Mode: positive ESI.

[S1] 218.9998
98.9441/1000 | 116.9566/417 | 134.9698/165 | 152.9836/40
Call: Reads as inorganic or metal-containing ion. Confidence 0.80. Observed at 1.9 min.

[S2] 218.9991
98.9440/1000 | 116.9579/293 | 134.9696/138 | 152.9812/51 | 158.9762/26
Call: Reads as inorganic or metal-containing ion. Confidence 0.80. Observed at 2.0 min.

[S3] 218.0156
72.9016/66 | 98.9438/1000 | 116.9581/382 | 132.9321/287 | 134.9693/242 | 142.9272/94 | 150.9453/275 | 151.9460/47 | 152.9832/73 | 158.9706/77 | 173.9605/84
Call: Reads as inorganic or metal-containing ion. Confidence 0.80. Observed at 2.1 min.

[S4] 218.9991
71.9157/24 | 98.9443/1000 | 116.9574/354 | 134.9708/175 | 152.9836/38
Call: Reads as inorganic or metal-containing ion. Confidence 0.80. Observed at 2.4 min.

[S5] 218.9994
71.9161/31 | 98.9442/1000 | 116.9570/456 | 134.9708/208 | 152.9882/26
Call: Reads as inorganic or metal-containing ion. Confidence 0.80. Observed at 2.5 min.

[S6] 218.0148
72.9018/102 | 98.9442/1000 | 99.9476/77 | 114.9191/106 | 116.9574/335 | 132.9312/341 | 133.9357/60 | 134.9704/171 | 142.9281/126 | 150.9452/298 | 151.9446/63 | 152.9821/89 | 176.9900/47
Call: Reads as inorganic or metal-containing ion. Confidence 0.80. Observed at 2.9 min.

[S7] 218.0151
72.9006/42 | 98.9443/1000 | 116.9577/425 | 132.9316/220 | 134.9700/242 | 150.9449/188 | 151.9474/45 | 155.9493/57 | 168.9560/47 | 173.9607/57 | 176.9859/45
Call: Reads as inorganic or metal-containing ion. Confidence 0.80. Observed at 3.9 min.

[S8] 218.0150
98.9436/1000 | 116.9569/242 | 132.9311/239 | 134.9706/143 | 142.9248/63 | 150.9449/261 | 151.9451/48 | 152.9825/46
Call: Reads as inorganic or metal-containing ion. Confidence 0.80. Observed at 4.4 min.

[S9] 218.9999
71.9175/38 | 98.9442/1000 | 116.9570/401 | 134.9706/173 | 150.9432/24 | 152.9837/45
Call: Reads as inorganic or metal-containing ion. Confidence 0.80. Observed at 4.8 min.

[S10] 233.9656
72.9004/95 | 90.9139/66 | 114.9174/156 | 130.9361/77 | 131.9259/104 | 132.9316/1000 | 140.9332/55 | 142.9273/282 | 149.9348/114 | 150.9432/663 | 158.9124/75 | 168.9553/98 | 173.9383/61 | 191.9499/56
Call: Reads as inorganic or metal-containing ion. Confidence 0.80. Observed at 5.5 min.

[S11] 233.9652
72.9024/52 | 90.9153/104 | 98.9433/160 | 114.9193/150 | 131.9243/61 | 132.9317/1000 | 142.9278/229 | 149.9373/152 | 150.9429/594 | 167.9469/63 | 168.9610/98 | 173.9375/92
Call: Reads as inorganic or metal-containing ion. Confidence 0.80. Observed at 5.7 min.

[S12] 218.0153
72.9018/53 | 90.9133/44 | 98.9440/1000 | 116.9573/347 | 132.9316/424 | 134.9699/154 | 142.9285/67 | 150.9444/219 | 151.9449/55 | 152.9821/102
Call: Reads as inorganic or metal-containing ion. Confidence 0.80. Observed at 6.0 min.

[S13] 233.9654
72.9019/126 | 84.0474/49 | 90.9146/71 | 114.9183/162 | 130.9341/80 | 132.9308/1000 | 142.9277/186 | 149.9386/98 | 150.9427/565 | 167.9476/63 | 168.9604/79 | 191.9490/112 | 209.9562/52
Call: Reads as inorganic or metal-containing ion. Confidence 0.80. Observed at 6.1 min.

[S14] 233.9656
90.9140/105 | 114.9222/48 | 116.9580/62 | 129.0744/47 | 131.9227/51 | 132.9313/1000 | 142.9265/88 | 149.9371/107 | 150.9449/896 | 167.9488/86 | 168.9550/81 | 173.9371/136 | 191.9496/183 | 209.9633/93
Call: Reads as inorganic or metal-containing ion. Confidence 0.80. Observed at 6.1 min.

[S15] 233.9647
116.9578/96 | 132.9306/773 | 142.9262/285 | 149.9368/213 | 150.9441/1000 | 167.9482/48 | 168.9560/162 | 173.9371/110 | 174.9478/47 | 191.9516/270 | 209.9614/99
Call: Reads as inorganic or metal-containing ion. Confidence 0.80. Observed at 7.1 min.

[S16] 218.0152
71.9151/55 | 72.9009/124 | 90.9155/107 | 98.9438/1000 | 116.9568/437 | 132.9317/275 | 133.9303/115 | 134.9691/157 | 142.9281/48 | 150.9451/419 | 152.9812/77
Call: Reads as inorganic or metal-containing ion. Confidence 0.80. Observed at 7.4 min.

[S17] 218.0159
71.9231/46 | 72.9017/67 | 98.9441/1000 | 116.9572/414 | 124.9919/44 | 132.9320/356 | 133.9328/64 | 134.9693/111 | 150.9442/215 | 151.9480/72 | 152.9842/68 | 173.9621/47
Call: Reads as inorganic or metal-containing ion. Confidence 0.80. Observed at 7.7 min.

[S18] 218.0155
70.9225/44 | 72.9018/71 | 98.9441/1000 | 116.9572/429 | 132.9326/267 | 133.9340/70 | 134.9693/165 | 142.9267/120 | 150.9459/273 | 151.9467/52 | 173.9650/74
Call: Reads as inorganic or metal-containing ion. Confidence 0.80. Observed at 8.1 min.

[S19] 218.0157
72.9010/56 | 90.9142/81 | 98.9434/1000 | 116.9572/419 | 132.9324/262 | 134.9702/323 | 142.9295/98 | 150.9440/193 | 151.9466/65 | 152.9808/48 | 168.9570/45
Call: Reads as inorganic or metal-containing ion. Confidence 0.80. Observed at 9.0 min.

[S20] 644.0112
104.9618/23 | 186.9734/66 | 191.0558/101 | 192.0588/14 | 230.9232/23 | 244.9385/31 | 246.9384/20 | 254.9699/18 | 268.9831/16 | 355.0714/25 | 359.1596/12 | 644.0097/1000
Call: Reads as inorganic or metal-containing ion. Confidence 0.80. Observed at 9.3 min.

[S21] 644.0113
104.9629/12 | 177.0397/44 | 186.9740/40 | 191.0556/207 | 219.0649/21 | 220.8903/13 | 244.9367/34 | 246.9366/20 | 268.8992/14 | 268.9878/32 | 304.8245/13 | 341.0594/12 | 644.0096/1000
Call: Reads as inorganic or metal-containing ion. Confidence 0.80. Observed at 9.3 min.

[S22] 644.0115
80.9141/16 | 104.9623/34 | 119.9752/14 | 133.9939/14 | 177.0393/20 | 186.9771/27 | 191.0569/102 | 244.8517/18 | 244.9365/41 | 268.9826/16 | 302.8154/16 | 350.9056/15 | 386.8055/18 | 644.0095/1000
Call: Reads as inorganic or metal-containing ion. Confidence 0.65. Observed at 9.4 min.

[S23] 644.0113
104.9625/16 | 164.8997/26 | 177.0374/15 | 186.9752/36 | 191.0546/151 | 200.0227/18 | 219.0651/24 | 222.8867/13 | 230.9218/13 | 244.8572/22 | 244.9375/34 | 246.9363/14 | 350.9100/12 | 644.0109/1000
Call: Reads as inorganic or metal-containing ion. A better scan would help confirm this. Confidence 0.78. Observed at 9.4 min.

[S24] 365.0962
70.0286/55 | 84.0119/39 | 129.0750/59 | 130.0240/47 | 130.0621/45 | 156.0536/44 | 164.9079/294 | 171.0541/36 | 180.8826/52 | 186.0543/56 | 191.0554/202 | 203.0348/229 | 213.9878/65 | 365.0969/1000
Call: Unassigned. Observed at 9.7 min.

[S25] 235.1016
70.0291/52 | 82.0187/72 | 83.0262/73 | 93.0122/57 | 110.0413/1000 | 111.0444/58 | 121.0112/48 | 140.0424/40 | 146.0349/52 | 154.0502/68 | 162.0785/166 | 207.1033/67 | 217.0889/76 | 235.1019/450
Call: Not annotated. Observed at 9.8 min.

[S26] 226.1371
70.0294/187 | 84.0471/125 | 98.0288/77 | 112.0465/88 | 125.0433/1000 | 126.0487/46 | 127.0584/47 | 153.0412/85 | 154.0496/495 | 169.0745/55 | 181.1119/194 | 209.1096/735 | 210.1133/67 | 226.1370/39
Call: Neutral losses: NH3 to 209.1096. Observed at 9.9 min.

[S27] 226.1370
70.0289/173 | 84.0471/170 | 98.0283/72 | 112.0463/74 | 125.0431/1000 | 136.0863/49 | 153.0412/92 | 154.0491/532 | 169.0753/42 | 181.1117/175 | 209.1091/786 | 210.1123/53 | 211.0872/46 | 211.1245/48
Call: Neutral losses: NH3 to 209.1091. Observed at 9.9 min.

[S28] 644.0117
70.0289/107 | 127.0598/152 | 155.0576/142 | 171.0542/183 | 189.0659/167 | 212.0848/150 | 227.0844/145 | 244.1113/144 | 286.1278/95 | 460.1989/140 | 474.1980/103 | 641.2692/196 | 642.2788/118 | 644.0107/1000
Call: No confident match or formula. Observed at 9.9 min.

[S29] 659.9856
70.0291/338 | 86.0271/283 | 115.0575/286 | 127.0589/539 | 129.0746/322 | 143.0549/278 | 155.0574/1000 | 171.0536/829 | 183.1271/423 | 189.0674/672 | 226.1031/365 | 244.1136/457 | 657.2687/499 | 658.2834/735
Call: Unassigned. Observed at 10.0 min.

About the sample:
Study organism: Skin microbe isolates
Instrument: impact HD
Preparation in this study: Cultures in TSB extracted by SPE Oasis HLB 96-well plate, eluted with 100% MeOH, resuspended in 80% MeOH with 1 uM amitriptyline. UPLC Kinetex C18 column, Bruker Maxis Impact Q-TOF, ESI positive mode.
This injection: extract: SPE HLB, 100% MeOH elution; material: culture extract of skin isolate; medium: TSB; setting: human skin isolate
Data set: Human Skin Microbiome Isolates
MassIVE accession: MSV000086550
